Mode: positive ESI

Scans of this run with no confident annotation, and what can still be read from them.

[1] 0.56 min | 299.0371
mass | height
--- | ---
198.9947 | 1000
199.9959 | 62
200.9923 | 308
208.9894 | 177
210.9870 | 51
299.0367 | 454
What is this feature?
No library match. No confident formula.

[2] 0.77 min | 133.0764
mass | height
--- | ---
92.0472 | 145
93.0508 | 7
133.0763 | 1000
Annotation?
Ion formula C8H9N2+; adduct and structure open.

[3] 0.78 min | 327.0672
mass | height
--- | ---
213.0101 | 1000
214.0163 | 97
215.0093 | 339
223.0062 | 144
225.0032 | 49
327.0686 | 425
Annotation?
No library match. Tentative formulas, best first: C13H15N2O6S+, score 0.44.
